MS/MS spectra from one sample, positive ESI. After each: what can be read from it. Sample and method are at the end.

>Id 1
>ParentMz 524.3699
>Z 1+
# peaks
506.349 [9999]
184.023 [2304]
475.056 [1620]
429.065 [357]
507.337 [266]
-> Tentative composition C26H55NO7P+. Some main peaks are unassigned, so the spectrum may be mixed. Observed at 9.9 min.

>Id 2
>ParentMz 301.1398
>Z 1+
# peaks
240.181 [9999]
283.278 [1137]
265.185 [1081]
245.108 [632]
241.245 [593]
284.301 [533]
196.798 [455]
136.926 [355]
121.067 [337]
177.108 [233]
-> Tentative composition C16H22NaO4+. A better scan would help confirm this. Observed at 9.9 min.

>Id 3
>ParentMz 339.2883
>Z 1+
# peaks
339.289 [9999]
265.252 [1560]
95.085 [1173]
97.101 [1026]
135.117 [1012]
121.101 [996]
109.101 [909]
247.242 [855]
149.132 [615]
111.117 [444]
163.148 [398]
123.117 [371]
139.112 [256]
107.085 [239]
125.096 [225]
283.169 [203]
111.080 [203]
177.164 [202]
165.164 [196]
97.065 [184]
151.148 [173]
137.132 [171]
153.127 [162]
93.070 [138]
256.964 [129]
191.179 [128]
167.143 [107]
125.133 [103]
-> Likely formula C21H40O4 ([M+H-H2O]+, ion C21H39O3+). Observed at 9.9 min.
Assigned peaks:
- 93.070 C7H9+
- 95.085 C7H11+
- 97.065 C6H9O+
- 97.101 C7H13+
- 107.085 C8H11+
- 109.101 C8H13+
- 111.080 C7H11O+
- 111.117 C8H15+
- 121.101 C9H13+
- 123.117 C9H15+
- 125.096 C8H13O+
- 125.133 C9H17+
- 135.117 C10H15+
- 137.132 C10H17+
- 139.112 C9H15O+
- 149.132 C11H17+
- 151.148 C11H19+
- 153.127 C10H17O+
- 163.148 C12H19+
- 165.164 C12H21+
- 167.143 C11H19O+
- 177.164 C13H21+
- 191.179 C14H23+
- 247.242 C18H31+
- 265.252 C18H33O+
- 339.289 C21H39O3+ (precursor)

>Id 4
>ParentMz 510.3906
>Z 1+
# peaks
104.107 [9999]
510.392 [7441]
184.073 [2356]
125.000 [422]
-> Likely the lipid LPC O-18:0 (C26H56NO6P, [M+H]+). Observed at 10.0 min.
Assigned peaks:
- 104.107 C5H14NO+
- 125.000 C2H6O4P+
- 184.073 C5H15NO4P+
- 510.392 C26H57NO6P+ (precursor)

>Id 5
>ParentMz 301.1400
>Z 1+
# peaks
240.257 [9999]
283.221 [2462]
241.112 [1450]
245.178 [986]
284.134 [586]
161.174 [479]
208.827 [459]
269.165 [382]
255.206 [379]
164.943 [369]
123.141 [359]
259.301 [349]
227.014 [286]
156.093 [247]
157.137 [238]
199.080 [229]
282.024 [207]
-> Ion formula C16H22NaO4+; adduct and structure open. This ion alone may not settle the call. Observed at 10.1 min.

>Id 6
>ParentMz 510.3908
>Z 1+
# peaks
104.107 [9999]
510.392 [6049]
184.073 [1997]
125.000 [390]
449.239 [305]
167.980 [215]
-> Likely the lipid LPC O-18:0 (C26H56NO6P, [M+H]+). Observed at 10.1 min.
Assigned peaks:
- 104.107 C5H14NO+
- 184.073 C5H15NO4P+
- 510.392 C26H57NO6P+ (precursor)

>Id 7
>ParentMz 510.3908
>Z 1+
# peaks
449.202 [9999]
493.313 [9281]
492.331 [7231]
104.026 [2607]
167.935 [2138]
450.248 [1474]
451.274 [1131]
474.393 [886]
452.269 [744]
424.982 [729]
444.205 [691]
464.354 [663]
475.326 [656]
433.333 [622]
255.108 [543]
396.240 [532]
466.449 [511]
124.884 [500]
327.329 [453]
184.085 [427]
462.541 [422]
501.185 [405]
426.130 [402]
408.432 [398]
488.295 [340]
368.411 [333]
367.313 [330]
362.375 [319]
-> Tentative composition C26H57NO6P+. Some main peaks are unassigned, so the spectrum may be mixed. Observed at 10.2 min.

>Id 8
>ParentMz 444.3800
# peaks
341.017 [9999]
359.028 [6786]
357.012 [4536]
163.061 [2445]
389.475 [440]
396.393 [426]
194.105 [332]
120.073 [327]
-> Reads as siloxane background ion. Observed at 10.2 min.

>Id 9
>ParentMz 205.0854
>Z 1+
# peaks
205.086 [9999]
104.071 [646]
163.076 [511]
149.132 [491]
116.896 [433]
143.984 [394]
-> Tentative composition C12H13O3+. A better scan would help confirm this. Observed at 10.2 min.

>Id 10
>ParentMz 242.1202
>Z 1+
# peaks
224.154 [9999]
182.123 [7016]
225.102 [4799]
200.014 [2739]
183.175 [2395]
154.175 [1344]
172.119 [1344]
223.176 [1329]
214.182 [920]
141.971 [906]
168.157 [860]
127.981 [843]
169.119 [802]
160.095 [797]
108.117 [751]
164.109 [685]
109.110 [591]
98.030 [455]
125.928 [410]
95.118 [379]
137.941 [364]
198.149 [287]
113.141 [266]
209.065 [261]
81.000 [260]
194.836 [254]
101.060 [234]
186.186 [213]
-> Tentative composition C12H20NO2S+. A better scan would help confirm this. Some main peaks are unassigned, so the spectrum may be mixed. Observed at 10.4 min.

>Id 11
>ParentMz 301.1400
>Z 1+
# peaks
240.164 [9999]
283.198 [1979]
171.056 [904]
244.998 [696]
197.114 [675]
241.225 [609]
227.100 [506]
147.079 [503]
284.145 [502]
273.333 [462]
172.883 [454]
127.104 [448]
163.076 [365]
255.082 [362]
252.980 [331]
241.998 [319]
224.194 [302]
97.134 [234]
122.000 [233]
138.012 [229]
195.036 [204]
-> Ion formula C16H22NaO4+; adduct and structure open. This ion alone may not settle the call. Observed at 10.4 min.

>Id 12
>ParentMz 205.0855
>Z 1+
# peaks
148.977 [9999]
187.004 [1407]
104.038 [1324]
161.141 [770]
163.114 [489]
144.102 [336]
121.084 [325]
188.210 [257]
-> Tentative composition C12H13O3+. A better scan would help confirm this. Some main peaks are unassigned, so the spectrum may be mixed. Observed at 10.4 min.

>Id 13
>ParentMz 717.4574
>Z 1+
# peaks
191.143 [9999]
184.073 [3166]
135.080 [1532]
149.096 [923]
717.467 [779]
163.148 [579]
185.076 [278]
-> Low-mass fragments fit 163.148 C12H19+, 149.096 C10H13O+, 135.080 C9H11O+. Ranked ion formulas (unconfirmed): C40H66N2O7P+, score 0.14. Observed at 10.5 min.

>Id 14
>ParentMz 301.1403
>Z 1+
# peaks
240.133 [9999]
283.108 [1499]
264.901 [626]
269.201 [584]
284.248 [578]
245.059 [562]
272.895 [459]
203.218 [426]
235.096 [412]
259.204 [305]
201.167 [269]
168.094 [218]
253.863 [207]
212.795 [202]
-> Tentative composition C16H22NaO4+. Observed at 10.7 min.

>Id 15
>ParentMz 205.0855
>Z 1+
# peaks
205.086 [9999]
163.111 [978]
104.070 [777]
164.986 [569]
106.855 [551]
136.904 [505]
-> Tentative composition C12H13O3+. Observed at 10.7 min.

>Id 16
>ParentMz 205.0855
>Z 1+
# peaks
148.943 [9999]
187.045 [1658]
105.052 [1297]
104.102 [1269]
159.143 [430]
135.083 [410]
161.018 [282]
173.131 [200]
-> Tentative composition C12H13O3+. A better scan would help confirm this. Some main peaks are unassigned, so the spectrum may be mixed. Observed at 10.7 min.

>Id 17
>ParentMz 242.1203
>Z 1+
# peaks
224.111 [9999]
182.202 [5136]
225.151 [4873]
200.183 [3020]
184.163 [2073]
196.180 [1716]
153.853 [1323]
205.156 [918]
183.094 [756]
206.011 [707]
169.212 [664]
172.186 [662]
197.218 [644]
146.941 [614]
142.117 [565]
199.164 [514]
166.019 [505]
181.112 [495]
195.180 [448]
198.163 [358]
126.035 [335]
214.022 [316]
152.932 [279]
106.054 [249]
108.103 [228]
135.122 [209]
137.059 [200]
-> Tentative composition C12H20NO2S+. A better scan would help confirm this. Some main peaks are unassigned, so the spectrum may be mixed. Observed at 10.8 min.

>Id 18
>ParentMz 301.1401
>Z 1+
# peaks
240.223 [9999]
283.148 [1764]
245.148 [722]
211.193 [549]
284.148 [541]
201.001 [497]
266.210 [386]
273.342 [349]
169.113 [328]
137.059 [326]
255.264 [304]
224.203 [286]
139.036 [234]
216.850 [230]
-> Tentative composition C16H22NaO4+. A better scan would help confirm this. Observed at 10.9 min.

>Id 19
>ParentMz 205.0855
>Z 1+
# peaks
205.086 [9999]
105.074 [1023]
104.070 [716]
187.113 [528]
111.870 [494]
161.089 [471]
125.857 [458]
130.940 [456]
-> Tentative composition C12H13O3+. A better scan would help confirm this. Observed at 10.9 min.

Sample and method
MS platform: LTQ Velos ETD
Sample: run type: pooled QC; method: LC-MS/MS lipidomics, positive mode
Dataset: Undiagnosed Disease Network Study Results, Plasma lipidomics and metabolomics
